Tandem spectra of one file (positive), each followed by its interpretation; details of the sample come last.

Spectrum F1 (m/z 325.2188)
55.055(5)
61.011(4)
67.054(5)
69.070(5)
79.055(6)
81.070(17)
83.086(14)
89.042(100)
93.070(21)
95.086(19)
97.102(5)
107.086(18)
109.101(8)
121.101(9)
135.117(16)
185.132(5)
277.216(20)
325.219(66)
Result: Neutral losses: CH4S to 277.216. Ranked ion formulas (unconfirmed): C19H33O2S+ (94% of fragment height). If C19H33O2S+: fragments: 277.216 C18H29O2+, 135.117 C10H15+, 121.101 C9H13+, 109.101 C8H13+, 107.086 C8H11+, 97.102 C7H13+, 95.086 C7H11+, 93.070 C7H9+, 89.042 C4H9S+, 83.086 C6H11+, 81.070 C6H9+, 79.055 C6H7+, 69.070 C5H9+, 67.054 C5H7+, 61.011 C2H5S+, 55.055 C4H7+. Retention 385 s.

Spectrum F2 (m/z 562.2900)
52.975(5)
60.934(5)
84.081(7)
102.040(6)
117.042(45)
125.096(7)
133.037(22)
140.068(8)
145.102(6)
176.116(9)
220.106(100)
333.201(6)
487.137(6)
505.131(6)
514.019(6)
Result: By mass alone: 125.096 C8H13O+, 84.081 C5H10N+. Retention 289 s.

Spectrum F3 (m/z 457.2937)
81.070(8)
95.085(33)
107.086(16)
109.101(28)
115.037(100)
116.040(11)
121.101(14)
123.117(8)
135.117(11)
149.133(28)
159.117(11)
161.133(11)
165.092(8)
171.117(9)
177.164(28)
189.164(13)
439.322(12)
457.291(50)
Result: By mass alone: 171.117 C13H15+, 165.092 C10H13O2+, 161.133 C12H17+, 159.117 C12H15+, 149.133 C11H17+, 135.117 C10H15+, 123.117 C9H15+, 121.101 C9H13+, 109.101 C8H13+, 107.086 C8H11+, 95.085 C7H11+, 81.070 C6H9+. Retention 421 s.

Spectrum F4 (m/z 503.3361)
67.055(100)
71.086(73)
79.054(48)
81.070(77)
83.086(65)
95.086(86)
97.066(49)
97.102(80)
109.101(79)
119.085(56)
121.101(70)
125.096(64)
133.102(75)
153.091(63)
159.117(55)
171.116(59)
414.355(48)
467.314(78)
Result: Ion formula probably C30H47O6+. (p = 0.72). Retention 352 s.
Assigned peaks: 67.055 C5H7+; 71.086 C5H11+; 79.054 C6H7+; 81.070 C6H9+; 83.086 C6H11+; 95.086 C7H11+; 97.066 C6H9O+; 97.102 C7H13+; 109.101 C8H13+; 119.085 C9H11+; 121.101 C9H13+; 125.096 C8H13O+; 133.102 C10H13+; 153.091 C9H13O2+; 159.117 C12H15+; 171.116 C13H15+; 467.314 C30H43O4+ loss of 2 H2O

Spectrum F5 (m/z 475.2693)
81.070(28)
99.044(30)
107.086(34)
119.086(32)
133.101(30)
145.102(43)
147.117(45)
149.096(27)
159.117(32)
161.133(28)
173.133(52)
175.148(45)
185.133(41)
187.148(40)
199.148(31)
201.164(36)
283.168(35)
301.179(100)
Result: Ion formula probably C27H39O7+. (p = 0.53). Retention 297 s.
Assigned peaks: 81.070 C6H9+; 99.044 C5H7O2+; 107.086 C8H11+; 119.086 C9H11+; 133.101 C10H13+; 145.102 C11H13+; 147.117 C11H15+; 149.096 C10H13O+; 159.117 C12H15+; 161.133 C12H17+; 173.133 C13H17+; 175.148 C13H19+; 185.133 C14H17+; 187.148 C14H19+; 199.148 C15H19+; 201.164 C15H21+; 283.168 C19H23O2+; 301.179 C19H25O3+

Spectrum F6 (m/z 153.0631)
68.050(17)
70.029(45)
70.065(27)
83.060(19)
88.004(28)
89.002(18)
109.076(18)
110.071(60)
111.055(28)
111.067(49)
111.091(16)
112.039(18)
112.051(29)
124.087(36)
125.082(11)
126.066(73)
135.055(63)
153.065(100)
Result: By mass alone: 112.051 C4H6N3O+, 111.067 C4H7N4+, 111.055 C5H7N2O+, 83.060 C4H7N2+, 70.065 C4H8N+, 70.029 C3H4NO+, 68.050 C4H6N+. Retention 703 s.

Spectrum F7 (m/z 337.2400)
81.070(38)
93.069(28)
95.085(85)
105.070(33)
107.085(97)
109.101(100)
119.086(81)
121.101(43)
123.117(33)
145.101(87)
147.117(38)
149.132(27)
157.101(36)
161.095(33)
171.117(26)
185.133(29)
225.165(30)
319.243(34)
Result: By mass alone: 149.132 C11H17+, 147.117 C11H15+, 145.101 C11H13+, 123.117 C9H15+, 121.101 C9H13+, 119.086 C9H11+, 109.101 C8H13+, 107.085 C8H11+, 105.070 C8H9+, 95.085 C7H11+, 93.069 C7H9+, 81.070 C6H9+. Ranked ion formulas (unconfirmed): C17H37O4S+ (88% of fragment height). Retention 367 s.

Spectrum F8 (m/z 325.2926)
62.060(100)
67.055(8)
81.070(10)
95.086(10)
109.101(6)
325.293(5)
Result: A weak lead: Cer 20:1;O2, C20H39NO3, [M+H-H2O]+. What was isolated is the M+1 isotope of that ion. (p = 0.54). Retention 419 s.

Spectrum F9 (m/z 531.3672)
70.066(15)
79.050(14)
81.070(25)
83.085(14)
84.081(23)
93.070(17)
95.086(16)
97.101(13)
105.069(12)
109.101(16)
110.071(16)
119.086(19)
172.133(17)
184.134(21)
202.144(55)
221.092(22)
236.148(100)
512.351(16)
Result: By mass alone: 119.086 C9H11+, 110.071 C5H8N3+, 109.101 C8H13+, 105.069 C8H9+, 97.101 C7H13+, 95.086 C7H11+, 93.070 C7H9+, 84.081 C5H10N+, 83.085 C6H11+, 81.070 C6H9+, 70.066 C4H8N+. Retention 267 s.

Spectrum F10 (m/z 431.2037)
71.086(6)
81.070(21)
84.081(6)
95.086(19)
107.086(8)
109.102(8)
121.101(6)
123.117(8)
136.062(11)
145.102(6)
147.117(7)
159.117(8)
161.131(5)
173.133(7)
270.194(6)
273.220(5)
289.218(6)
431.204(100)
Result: By mass alone: 173.133 C13H17+, 159.117 C12H15+, 147.117 C11H15+, 136.062 C5H6N5+, 123.117 C9H15+, 121.101 C9H13+, 109.102 C8H13+, 107.086 C8H11+, 95.086 C7H11+, 84.081 C5H10N+, 81.070 C6H9+, 71.086 C5H11+. Ranked ion formulas (unconfirmed): C20H27N6O5+ (83% of fragment height). Retention 310 s.

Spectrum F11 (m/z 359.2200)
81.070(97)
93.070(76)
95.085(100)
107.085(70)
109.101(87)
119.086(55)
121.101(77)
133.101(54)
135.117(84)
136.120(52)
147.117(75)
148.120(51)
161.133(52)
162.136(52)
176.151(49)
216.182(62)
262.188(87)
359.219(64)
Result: Ion formula probably C20H32NaO4+. Another ion of the same compound would help confirm this. (p = 0.57). Retention 319 s.
Assigned peaks: 81.070 C6H9+; 93.070 C7H9+; 95.085 C7H11+; 107.085 C8H11+; 109.101 C8H13+; 119.086 C9H11+; 121.101 C9H13+; 133.101 C10H13+; 135.117 C10H15+; 147.117 C11H15+; 161.133 C12H17+; 359.219 precursor

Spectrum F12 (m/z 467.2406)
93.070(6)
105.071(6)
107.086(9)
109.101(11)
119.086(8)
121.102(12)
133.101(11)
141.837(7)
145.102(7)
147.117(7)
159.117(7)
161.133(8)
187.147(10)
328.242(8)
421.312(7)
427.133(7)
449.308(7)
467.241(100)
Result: Ion formula probably C26H36NaO6+. A better scan would help confirm this. (p = 0.73). Retention 379 s.
Assigned peaks: 93.070 C7H9+; 105.071 C8H9+; 107.086 C8H11+; 109.101 C8H13+; 119.086 C9H11+; 121.102 C9H13+; 133.101 C10H13+; 145.102 C11H13+; 147.117 C11H15+; 159.117 C12H15+; 161.133 C12H17+; 467.241 precursor

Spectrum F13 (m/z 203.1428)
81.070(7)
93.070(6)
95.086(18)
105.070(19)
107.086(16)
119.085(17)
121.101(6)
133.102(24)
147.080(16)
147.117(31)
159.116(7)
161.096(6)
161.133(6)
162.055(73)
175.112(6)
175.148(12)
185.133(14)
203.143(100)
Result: Composition C14H19O+; not identified further. (p = 1.00). Retention 334 s.
Assigned peaks: 81.070 C6H9+; 93.070 C7H9+; 95.086 C7H11+; 105.070 C8H9+ loss of C6H10O; 107.086 C8H11+ loss of C6H8O; 119.085 C9H11+ loss of C5H8O; 121.101 C9H13+ loss of C5H6O; 133.102 C10H13+ loss of C4H6O; 147.080 C10H11O+ loss of C4H8; 147.117 C11H15+ loss of C3H4O; 159.116 C12H15+ loss of C2H4O; 161.096 C11H13O+ loss of C3H6; 161.133 C12H17+ loss of C2H2O; 175.112 C12H15O+ loss of C2H4; 175.148 C13H19+ loss of CO; 185.133 C14H17+ loss of H2O; 203.143 precursor

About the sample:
Species: Mus musculus
Acquired on: Q Exactive
Study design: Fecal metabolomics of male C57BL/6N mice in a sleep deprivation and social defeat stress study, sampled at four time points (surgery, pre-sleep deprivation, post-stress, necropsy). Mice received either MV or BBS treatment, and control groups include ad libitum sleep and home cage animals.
Strain: C57BL/6N
Time: necropsy
Treatment: MV
Sleep: sleep deprivation
Material: stool
Latitude and longitude as deposited: 42.06 N, 87.67 W
Extract: methanol-water (1:1)
Method: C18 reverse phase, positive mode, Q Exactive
Dataset: ONR Primary - Stool
